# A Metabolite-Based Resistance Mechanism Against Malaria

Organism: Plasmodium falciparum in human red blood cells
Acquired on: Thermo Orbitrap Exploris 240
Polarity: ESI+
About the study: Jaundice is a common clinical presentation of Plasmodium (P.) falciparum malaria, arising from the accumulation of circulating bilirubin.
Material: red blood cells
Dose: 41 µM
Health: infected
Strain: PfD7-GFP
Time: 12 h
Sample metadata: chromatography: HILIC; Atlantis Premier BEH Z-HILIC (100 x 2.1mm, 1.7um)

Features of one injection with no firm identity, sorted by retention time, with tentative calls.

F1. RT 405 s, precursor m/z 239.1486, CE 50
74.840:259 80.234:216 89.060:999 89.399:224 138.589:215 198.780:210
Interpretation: Composition C10H23O6+; not identified further. A better scan would help confirm this. Some main peaks are unassigned, so the spectrum may be mixed.

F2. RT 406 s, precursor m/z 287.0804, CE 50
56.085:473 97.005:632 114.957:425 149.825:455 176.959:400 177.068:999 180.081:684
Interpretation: Composition C9H21O6P2+; not identified further. A better scan would help confirm this.

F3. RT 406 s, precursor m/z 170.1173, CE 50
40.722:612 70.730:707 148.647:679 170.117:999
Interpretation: Ion formula probably C9H16NO2+. A better scan would help confirm this. Some main peaks are unassigned, so the spectrum may be mixed.

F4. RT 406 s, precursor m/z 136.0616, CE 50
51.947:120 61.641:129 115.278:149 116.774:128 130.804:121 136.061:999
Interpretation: Composition C5H6N5+; not identified further. A better scan would help confirm this.

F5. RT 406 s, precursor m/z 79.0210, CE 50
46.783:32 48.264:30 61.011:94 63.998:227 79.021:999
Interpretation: Best structure, with high confidence: Dimethyl sulfoxide, C[S+](C)[O-] (C2H6OS, [M+H]+). (p = 0.90).
Assigned peaks: m/z 61.011 C2H5S+ (loss of H2O); m/z 79.021 precursor
Possible structures for C2H6OS [M+H]+ (probability): Dimethyl sulfoxide, C[S+](C)[O-]: 0.90; other: 0.10

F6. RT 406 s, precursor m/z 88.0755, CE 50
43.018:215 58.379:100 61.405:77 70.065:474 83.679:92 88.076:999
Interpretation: Composition C4H10NO+; not identified further. May be an in-source fragment. (p = 1.00).
Assigned peaks: m/z 43.018 C2H3O+ (loss of C2H7N); m/z 70.065 C4H8N+ (loss of H2O); m/z 88.076 precursor

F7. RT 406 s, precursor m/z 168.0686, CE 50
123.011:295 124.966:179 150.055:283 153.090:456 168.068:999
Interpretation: Ion formula probably C5H14NO3S+. A better scan would help confirm this. The spectrum may be mixed.

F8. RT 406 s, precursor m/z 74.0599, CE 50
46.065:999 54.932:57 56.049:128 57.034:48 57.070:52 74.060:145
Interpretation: Ion C3H8NO+, likely [M+H]+ of C3H7NO; structure open. (p = 0.98) The spectrum may be mixed.
Assigned peaks: m/z 46.065 C2H8N+ (loss of CO); m/z 56.049 C3H6N+ (loss of H2O); m/z 57.034 C3H5O+ (loss of NH3); m/z 74.060 precursor
Possible structures for C3H7NO [M+H]+ (probability): Dimethylformamide, CN(C)C=O: 0.49; N-Methylacetamide, CNC(C)=O: 0.11; other: 0.40

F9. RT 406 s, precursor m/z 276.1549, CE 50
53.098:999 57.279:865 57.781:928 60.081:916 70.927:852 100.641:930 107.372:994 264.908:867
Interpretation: Ion formula probably C11H22N3O5+. A better scan would help confirm this. Some main peaks are unassigned, so the spectrum may be mixed.

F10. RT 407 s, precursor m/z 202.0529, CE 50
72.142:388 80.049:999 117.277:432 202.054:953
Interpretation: Composition C8H12NO3S+; not identified further. Likely class: Pyridines and derivatives. A better scan would help confirm this. (p = 0.98).
Assigned peaks: m/z 80.049 C5H6N+; m/z 202.054 precursor
Possible structures for C8H11NO3S [M+H]+ (probability): 3-pyridin-1-ium-1-ylpropane-1-sulfonic acid, O=S(=O)([O-])CCC[n+]1ccccc1: 0.13; other: 0.87

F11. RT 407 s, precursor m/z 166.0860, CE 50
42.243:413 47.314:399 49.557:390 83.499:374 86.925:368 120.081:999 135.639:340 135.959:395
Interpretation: Ion C9H12NO2+, likely [M+H]+ of C9H11NO2; structure open. Some main peaks are unassigned, so the spectrum may be mixed.

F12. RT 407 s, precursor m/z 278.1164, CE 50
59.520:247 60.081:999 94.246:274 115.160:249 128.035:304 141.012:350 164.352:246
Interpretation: Ion formula probably C10H20N3O4S+. A better scan would help confirm this. (p = 0.75).
Assigned peaks: m/z 60.081 C3H10N+; m/z 141.012 C5H5N2OS+

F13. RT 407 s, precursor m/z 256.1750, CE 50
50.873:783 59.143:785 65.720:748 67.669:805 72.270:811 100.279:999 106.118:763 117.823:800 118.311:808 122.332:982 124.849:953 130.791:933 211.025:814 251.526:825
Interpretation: Composition C10H26NO6+; not identified further. This ion alone may not settle the call. Some main peaks are unassigned, so the spectrum may be mixed.

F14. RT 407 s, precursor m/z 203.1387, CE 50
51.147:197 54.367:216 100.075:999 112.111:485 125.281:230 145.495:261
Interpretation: Composition C9H19N2O3+; not identified further. A better scan would help confirm this. (p = 0.97).
Assigned peaks: m/z 100.075 C5H10NO+; m/z 112.111 C7H14N+ (loss of C2H5NO3)

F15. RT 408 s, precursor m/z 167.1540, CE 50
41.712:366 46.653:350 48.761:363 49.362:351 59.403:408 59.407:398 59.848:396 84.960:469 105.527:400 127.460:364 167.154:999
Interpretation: Ion formula probably C10H19N2+. This ion alone may not settle the call. Some main peaks are unassigned, so the spectrum may be mixed.

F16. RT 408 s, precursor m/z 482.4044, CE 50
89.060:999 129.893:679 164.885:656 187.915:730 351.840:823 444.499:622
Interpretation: Ion formula probably C25H56NO7+. A better scan would help confirm this. Some main peaks are unassigned, so the spectrum may be mixed.
